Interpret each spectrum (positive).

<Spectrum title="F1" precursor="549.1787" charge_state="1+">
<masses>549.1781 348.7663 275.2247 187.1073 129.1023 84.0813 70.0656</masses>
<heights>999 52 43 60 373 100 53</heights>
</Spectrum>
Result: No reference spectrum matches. Tentative formulas, best first: C19H29N6O13+ (88% of fragment height). Low-mass fragments fit 129.1023 C6H13N2O+, 84.0813 C5H10N+, 70.0656 C4H8N+. Commonly read as 84.0813 (lysine or pipecolate immonium), though other structures fit. It comes off at 29 s.

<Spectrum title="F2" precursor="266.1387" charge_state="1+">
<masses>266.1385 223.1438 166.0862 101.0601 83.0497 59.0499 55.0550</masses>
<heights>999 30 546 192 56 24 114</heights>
<annotation>"precursor" "" "C9H12NO2+" "C5H9O2+" "C5H7O+" "C3H7O+" "C4H7+"</annotation>
</Spectrum>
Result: Ion formula probably C14H20NO4+. (p = 0.83). It comes off at 30 s.

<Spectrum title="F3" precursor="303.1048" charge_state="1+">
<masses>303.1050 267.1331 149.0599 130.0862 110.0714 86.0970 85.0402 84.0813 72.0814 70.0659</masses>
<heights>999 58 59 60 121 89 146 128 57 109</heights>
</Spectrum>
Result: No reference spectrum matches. Formula: undetermined. Low-mass fragments fit 130.0862 C6H12NO2+, 110.0714 C5H8N3+, 86.0970 C5H12N+, 85.0402 C3H5N2O+, 84.0813 C5H10N+, 72.0814 C4H10N+. Commonly read as 110.0714 (histidine immonium), 86.0970 (leucine or isoleucine immonium), 84.0813 (lysine or pipecolate immonium), though other structures fit. It comes off at 30 s.

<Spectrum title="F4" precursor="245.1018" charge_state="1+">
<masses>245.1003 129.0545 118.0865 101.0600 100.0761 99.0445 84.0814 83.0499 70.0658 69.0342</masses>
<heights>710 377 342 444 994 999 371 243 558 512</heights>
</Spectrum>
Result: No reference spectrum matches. Formula: undetermined. Mass differences fit C6H10O4 to 99.0445, C6H10O5 to 83.0499. Low-mass fragments fit 129.0545 C6H9O3+, 101.0600 C5H9O2+, 100.0761 C5H10NO+, 99.0445 C5H7O2+, 84.0814 C5H10N+. Commonly read as 84.0814 (lysine or pipecolate immonium), though other structures fit. It comes off at 30 s.

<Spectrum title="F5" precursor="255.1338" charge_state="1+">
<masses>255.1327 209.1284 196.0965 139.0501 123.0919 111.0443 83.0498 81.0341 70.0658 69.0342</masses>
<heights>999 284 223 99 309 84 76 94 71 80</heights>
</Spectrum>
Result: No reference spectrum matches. Tentative formulas, best first: C12H19N2O4+ (74% of fragment height). Top candidate: [M+H]+ of C12H18N2O4. If C12H19N2O4+: peaks explained: 209.1284 C11H17N2O2+, 196.0965 C10H14NO3+, 139.0501 C6H7N2O2+, 123.0919 C7H11N2+, 111.0443 C6H7O2+, 83.0498 C5H7O+, 81.0341 C5H5O+, 70.0658 C4H8N+, 69.0342 C4H5O+. Mass differences fit CH2O2 to 209.1284, C5H8O4 to 123.0919. It comes off at 31 s.

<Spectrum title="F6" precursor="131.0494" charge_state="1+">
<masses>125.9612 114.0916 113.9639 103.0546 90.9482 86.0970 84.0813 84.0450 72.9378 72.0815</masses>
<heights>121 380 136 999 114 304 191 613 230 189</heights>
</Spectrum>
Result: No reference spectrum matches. Formula: undetermined. Mass differences fit CO to 103.0546. Low-mass fragments fit 103.0546 C8H7+, 84.0813 C5H10N+. Commonly read as 84.0813 (lysine or pipecolate immonium), though other structures fit. It comes off at 31 s.

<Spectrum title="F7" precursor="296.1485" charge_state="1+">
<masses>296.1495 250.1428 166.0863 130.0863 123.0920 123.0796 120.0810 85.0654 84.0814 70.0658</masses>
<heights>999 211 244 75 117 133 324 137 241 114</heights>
<annotation>"precursor" "" "C9H12NO2+" "C6H12NO2+" "" "" "C8H10N+" "C5H9O+" "C5H10N+" "C4H8N+"</annotation>
</Spectrum>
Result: Ion formula probably C15H22NO5+. Class: Carboxylic acids and derivatives. (p = 0.55). It comes off at 31 s.
Possible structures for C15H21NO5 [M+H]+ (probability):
- CC(C)(CO)C(O)C(=O)NC(Cc1ccccc1)C(=O)O (0.09)
- CC1OC(NC(Cc2ccccc2)C(=O)O)C(O)CC1O (0.04)
- CCC(CO)(CO)C(=O)NC(Cc1ccccc1)C(=O)O (in silico) (0.04)
- something else (0.83)

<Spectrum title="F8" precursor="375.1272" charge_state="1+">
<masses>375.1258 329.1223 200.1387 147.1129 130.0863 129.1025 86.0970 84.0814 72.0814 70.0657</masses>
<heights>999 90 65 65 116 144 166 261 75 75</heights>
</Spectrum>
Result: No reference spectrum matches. Tentative formulas, best first: C15H20N4NaO6+ (83% of fragment height). Mass differences fit CH2O2 to 329.1223. Low-mass fragments fit 147.1129 C6H15N2O2+, 130.0863 C6H12NO2+, 129.1025 C6H13N2O+, 86.0970 C5H12N+, 84.0814 C5H10N+, 72.0814 C4H10N+, 70.0657 C4H8N+. Commonly read as 86.0970 (leucine or isoleucine immonium), 84.0814 (lysine or pipecolate immonium), 70.0657 (proline immonium), though other structures fit. It comes off at 31 s.

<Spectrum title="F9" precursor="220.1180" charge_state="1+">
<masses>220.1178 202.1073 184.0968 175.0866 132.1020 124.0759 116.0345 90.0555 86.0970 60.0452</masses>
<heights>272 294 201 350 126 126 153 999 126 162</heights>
<annotation>"precursor" "C9H16NO4+ (loss of H2O)" "C9H14NO3+ (loss of 2 H2O)" "" "C6H14NO2+ (loss of C3H4O3)" "C7H10NO+ (loss of C2H8O4)" "C4H6NO3+ from *C(=O)NCCC(=O)O" "C3H8NO2+" "C5H12N+" "C2H6NO+"</annotation>
</Spectrum>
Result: Likely pantothenic acid, CC(C)(CO)C(O)C(=O)NCCC(=O)O (C9H17NO5, [M+H]+). Class: Organooxygen compounds. (p = 0.85). It comes off at 31 s.
Possible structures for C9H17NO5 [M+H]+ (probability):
- pantothenic acid, CC(C)(CO)C(O)C(=O)NCCC(=O)O (0.85)
- something else (0.15)

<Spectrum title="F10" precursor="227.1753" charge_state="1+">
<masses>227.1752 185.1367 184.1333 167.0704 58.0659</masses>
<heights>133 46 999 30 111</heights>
<annotation>"precursor" "" "C10H18NO2+ (loss of C2H5N)" "" "C3H8N+"</annotation>
</Spectrum>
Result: Ion formula probably C12H23N2O2+. (p = 0.70). It comes off at 32 s.

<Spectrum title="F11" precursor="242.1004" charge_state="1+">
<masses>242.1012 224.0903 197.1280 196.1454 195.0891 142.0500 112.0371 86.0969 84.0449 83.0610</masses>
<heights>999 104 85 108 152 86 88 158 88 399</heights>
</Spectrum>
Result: Composition C9H17NNaO5+; not identified further. It comes off at 32 s.

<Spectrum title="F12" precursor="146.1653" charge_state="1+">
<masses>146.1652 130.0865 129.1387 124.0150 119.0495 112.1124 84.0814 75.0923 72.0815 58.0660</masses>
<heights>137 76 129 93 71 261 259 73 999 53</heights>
<annotation>"precursor" "" "C7H17N2+ (loss of NH3)" "" "" "" "" "C3H11N2+ (loss of C4H9N)" "C4H10N+ from *CCCCN" "C3H8N+ (loss of C4H12N2)"</annotation>
</Spectrum>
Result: Likely spermidine, NCCCCNCCCN (C7H19N3, [M+H]+). Class: Organonitrogen compounds. (p = 0.90). It comes off at 33 s.
Possible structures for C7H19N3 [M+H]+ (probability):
- spermidine, NCCCCNCCCN (0.90)
- something else (0.10)

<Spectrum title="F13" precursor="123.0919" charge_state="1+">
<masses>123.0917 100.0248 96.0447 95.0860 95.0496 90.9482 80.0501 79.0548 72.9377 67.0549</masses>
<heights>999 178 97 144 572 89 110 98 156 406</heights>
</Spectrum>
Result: Ion formula probably C7H11N2+. Possibly formed in the source. It comes off at 33 s.

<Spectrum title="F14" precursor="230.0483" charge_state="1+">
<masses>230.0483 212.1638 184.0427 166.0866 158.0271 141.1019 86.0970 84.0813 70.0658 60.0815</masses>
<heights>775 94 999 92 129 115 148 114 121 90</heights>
<annotation>"precursor" "" "C8H10NO2S+ (loss of CH2O2)" "C9H12NO2+ (loss of O2S)" "C6H8NO2S+ (loss of C3H4O2)" "" "" "C5H10N+" "C4H8N+" ""</annotation>
</Spectrum>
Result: Ion C9H12NO4S+, likely [M+H]+ of C9H11NO4S; structure open. This scan alone may not settle the call. (p = 0.74). It comes off at 33 s.
Possible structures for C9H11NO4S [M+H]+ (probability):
- CC1=C(C)C(=O)N(C(CS)C(=O)O)C1=O (in silico) (0.06)
- CC1=C(O)C(=O)C2(C)SCC(C(=O)O)N12 (0.04)
- something else (0.90)

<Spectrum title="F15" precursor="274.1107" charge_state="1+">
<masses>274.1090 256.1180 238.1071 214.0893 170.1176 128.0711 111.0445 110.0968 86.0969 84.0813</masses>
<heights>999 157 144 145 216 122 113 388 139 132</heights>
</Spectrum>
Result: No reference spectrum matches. Formula: undetermined. Mass differences fit C2H4O2 to 214.0893. Low-mass fragments fit 170.1176 C9H16NO2+, 128.0711 C6H10NO2+, 111.0445 C6H7O2+, 110.0968 C7H12N+, 86.0969 C5H12N+, 84.0813 C5H10N+. Commonly read as 86.0969 (leucine or isoleucine immonium), 84.0813 (lysine or pipecolate immonium), though other structures fit. It comes off at 33 s.

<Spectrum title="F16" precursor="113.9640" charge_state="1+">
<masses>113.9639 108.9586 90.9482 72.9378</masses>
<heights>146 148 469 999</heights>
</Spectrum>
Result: Likely iron adduct ion: FeC2H4NO+. (p = 0.97). It comes off at 34 s.

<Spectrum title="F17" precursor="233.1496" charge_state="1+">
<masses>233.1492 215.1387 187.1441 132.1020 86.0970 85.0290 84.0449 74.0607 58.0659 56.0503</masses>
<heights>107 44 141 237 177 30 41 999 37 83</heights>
<annotation>"precursor" "C10H19N2O3+ (loss of H2O)" "C9H19N2O2+ (loss of CH2O2)" "C6H14NO2+" "C5H12N+" "" "C4H6NO+" "C3H8NO+" "" "C3H6N+"</annotation>
</Spectrum>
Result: Ion C10H21N2O4+, likely [M+H]+ of C10H20N2O4; structure open. Class: Carboxylic acids and derivatives. (p = 0.99). It comes off at 34 s.
Possible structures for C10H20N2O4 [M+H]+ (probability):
- Threonylleucine, CC(C)CC(NC(=O)C(N)C(C)O)C(=O)O (0.30)
- Thr-Ile, CCC(C)C(NC(=O)C(N)C(C)O)C(=O)O (0.10)
- something else (0.60)

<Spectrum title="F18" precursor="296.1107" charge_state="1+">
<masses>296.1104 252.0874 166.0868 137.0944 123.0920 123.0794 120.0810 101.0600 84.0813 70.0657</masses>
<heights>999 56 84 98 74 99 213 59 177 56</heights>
<annotation>"precursor" "" "C9H12NO2+" "C7H14NaO+" "" "" "C8H10N+" "C5H9O2+" "C5H10N+" "C4H8N+"</annotation>
</Spectrum>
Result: Ion formula probably C12H19NNaO6+. This ion alone may not settle the call. (p = 0.67). It comes off at 34 s.

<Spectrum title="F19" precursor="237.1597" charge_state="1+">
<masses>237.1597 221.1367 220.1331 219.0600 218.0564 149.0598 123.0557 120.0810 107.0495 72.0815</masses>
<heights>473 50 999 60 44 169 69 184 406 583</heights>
<annotation>"precursor" "" "C13H18NO2+ (loss of NH3)" "" "" "C9H9O2+ (loss of C4H12N2)" "C6H7N2O+" "C8H10N+" "C7H7O+" "C4H10N+"</annotation>
</Spectrum>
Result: Tentatively N-(4-aminobutyl)-3-(4-hydroxyphenyl)propanimidic acid, NCCCCNC(=O)CCc1ccc(O)cc1 (C13H20N2O2, [M+H]+). (p = 0.62). It comes off at 35 s.
Possible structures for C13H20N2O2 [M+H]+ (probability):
- N-(4-aminobutyl)-3-(4-hydroxyphenyl)propanimidic acid, NCCCCNC(=O)CCc1ccc(O)cc1 (0.62)
- N-(4-aminobutyl)-3-(2-hydroxyphenyl)propanamide, NCCCCNC(=O)CCc1ccccc1O (0.04)
- something else (0.34)

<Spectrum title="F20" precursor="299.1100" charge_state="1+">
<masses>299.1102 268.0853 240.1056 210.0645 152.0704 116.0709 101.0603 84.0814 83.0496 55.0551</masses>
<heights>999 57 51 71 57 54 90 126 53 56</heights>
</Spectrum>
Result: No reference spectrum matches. Formula: undetermined. Low-mass fragments fit 152.0704 C8H10NO2+, 116.0709 C5H10NO2+, 101.0603 C5H9O2+, 84.0814 C5H10N+, 83.0496 C5H7O+. Commonly read as 84.0814 (lysine or pipecolate immonium), though other structures fit. It comes off at 35 s.

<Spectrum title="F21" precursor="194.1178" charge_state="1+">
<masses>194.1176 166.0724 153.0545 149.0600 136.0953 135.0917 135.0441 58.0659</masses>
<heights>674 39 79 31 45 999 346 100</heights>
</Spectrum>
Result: Ion formula probably C11H16NO2+. It comes off at 36 s.

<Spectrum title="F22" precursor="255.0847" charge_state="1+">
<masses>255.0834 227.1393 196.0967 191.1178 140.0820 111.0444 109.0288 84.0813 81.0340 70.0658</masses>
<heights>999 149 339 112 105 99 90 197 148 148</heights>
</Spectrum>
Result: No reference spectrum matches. Formula: undetermined. Low-mass fragments fit 140.0820 C6H10N3O+, 111.0444 C6H7O2+, 109.0288 C6H5O2+, 84.0813 C5H10N+, 81.0340 C5H5O+, 70.0658 C4H8N+. Commonly read as 84.0813 (lysine or pipecolate immonium), 70.0658 (proline immonium), though other structures fit. It comes off at 37 s.

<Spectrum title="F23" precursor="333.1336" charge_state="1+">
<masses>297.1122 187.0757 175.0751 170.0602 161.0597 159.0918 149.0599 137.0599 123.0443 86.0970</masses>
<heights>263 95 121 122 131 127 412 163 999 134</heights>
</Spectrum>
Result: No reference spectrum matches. Formula: undetermined. Mass differences fit 2 H2O to 297.1122. Low-mass fragments fit 159.0918 C10H11N2+, 123.0443 C7H7O2+, 86.0970 C5H12N+. It comes off at 40 s.

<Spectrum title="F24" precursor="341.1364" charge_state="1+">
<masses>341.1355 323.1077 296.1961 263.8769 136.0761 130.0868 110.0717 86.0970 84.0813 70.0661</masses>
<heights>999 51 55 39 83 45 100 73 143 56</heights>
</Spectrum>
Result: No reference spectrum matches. Formula: undetermined. Low-mass fragments fit 136.0761 C8H10NO+, 130.0868 C6H12NO2+, 110.0717 C5H8N3+, 86.0970 C5H12N+, 84.0813 C5H10N+. Commonly read as 136.0761 (tyrosine immonium), 110.0717 (histidine immonium), 86.0970 (leucine or isoleucine immonium), though other structures fit. It comes off at 40 s.

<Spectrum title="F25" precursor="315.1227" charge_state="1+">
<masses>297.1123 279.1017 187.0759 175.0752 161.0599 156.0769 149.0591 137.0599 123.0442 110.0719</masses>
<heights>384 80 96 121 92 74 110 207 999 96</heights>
<annotation>"C18H17O4+ (loss of H2O)" "C18H15O3+ (loss of 2 H2O)" "C12H11O2+" "C11H11O2+" "C10H9O2+" "" "C9H9O2+" "C8H9O2+" "C7H7O2+" ""</annotation>
</Spectrum>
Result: Ion C18H19O5+, likely [M+H]+ of C18H18O5; structure open. (p = 0.74). It comes off at 41 s.

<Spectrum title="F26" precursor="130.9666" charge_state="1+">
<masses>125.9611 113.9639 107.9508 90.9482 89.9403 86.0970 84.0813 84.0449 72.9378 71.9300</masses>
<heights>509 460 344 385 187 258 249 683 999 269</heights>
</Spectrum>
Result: Reads as inorganic or metal-containing ion. (p = 0.80). It comes off at 41 s.

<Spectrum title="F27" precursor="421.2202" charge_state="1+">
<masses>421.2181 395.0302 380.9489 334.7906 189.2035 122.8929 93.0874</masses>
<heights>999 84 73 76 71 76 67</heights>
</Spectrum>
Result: Ion formula probably C21H34NaO7+. This scan alone may not settle the call. It comes off at 41 s.

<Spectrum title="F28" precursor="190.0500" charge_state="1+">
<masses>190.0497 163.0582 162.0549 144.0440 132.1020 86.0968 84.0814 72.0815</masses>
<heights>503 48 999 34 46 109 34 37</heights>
<annotation>"precursor" "" "C9H8NO2+ (loss of CO)" "" "" "" "" ""</annotation>
</Spectrum>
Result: Ion C10H8NO3+, likely [M+H]+ of C10H7NO3; structure open. This scan alone may not settle the call. (p = 0.93). It comes off at 42 s.
Possible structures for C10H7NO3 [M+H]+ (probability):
- Kynurenic acid, O=C(O)c1cc(=O)c2ccccc2[nH]1 (0.30)
- 8-hydroxy-2-quinolinecarboxylic acid, O=C(O)c1ccc2cccc(O)c2n1 (0.08)
- something else (0.62)

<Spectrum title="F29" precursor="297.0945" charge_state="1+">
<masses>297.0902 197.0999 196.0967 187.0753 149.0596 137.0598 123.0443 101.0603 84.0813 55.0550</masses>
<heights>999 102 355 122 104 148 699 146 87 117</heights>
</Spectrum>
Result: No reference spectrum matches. Formula: undetermined. Low-mass fragments fit 123.0443 C7H7O2+, 101.0603 C5H9O2+, 84.0813 C5H10N+. It comes off at 42 s.

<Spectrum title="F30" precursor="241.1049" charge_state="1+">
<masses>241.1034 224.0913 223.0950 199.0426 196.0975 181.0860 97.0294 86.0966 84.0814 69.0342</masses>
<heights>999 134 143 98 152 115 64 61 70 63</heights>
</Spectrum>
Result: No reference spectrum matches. Formula: undetermined. Mass differences fit H2O to 223.0950. Low-mass fragments fit 86.0966 C5H12N+, 84.0814 C5H10N+. Commonly read as 86.0966 (leucine or isoleucine immonium), 84.0814 (lysine or pipecolate immonium), though other structures fit. It comes off at 42 s.

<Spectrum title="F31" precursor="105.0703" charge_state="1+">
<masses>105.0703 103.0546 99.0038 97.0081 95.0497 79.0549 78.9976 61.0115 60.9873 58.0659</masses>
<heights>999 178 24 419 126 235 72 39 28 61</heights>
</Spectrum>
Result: Composition C8H9+; not identified further. It comes off at 43 s.

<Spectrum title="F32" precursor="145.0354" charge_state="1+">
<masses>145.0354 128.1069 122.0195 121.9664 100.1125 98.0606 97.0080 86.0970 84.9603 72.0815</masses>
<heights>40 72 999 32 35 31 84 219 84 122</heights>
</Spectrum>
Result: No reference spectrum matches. Formula: undetermined. It comes off at 44 s.

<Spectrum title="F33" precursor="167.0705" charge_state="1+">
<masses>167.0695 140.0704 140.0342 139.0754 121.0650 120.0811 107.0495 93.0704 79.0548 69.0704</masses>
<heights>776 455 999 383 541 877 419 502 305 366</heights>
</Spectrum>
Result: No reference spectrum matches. Formula: undetermined. Mass differences fit CO to 139.0754, CH2O2 to 121.0650, C2H4O2 to 107.0495, C2H2O3 to 93.0704. Low-mass fragments fit 121.0650 C8H9O+, 107.0495 C7H7O+, 93.0704 C7H9+, 79.0548 C6H7+, 69.0704 C5H9+. It comes off at 44 s.

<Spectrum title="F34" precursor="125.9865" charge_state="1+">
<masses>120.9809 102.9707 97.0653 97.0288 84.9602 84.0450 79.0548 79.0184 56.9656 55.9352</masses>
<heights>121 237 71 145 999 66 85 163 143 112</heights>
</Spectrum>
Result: Reads as inorganic or metal-containing ion. This scan alone may not settle the call. (p = 0.78). It comes off at 45 s.

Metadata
Species: Rattus norvegicus
MS platform: Q Exactive
Method: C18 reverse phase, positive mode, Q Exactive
Strain: Sprague Dawley
Latitude and longitude as deposited: 42.06 N, 87.67 W
Treatment: prebiotic diet (GOS and polydextrose)
Extract: methanol-water methanol-water (1:1)
Material: feces
Time: time point 2
Data set: ONR Primary - Stool and Plasma
Keywords: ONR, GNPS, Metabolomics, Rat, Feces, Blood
